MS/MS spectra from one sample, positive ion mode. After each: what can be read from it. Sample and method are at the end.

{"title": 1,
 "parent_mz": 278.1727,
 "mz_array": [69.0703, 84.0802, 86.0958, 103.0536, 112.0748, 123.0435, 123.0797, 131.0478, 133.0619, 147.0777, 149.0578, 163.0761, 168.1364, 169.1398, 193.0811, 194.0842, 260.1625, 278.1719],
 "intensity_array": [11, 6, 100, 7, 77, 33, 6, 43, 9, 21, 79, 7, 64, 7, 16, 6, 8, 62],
 "annotation": ["C5H9+", "C5H10N+ tetrahydropyridinium (piperidine type)", "C5H12N+ loss of C11H12O3", "C8H7+ loss of C8H17NO3", "C6H10NO+ loss of C10H14O2", "", "", "C9H7O+ loss of C7H17NO2", "", "", "", "C10H11O2+ loss of C6H13NO", "", "", "", "", "C16H22NO2+ loss of H2O", "C16H24NO3+ precursor"]}
Assignment: [M+H]+ of C16H23NO3, probably O=C(CCCCc1ccc(O)c(O)c1)N1CCCCC1. Likely class: Piperidines. Retention time: 4.8 min.
Chance of each structure for C16H23NO3 [M+H]+: O=C(CCCCc1ccc(O)c(O)c1)N1CCCCC1 (0.75); none of these (0.25)

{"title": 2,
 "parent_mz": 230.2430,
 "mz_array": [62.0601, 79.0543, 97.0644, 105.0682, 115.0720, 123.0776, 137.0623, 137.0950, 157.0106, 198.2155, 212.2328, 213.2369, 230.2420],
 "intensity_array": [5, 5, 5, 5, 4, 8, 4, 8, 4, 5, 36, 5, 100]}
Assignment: Losses from the precursor: H2O to 212.2328, CH4O to 198.2155. Retention time: 6.1 min.

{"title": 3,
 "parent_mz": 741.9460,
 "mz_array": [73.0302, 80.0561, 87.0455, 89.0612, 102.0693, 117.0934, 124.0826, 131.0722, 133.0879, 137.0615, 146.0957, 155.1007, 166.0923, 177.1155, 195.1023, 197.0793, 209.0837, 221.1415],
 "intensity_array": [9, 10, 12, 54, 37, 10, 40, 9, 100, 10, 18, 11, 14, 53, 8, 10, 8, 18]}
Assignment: Fragments with one fitting formula: 89.0612 C4H9O2+, 87.0455 C4H7O2+. Retention time: 5.4 min.

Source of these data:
Source: Homo sapiens
Mass spectrometer: maXis
Sample: method: C18 RP-UHPLC, positive ESI, Bruker maXis Impact HD; material: feces (swab extract); extract: 90% ethanol, resuspended in 50% methanol
Project: feeding study
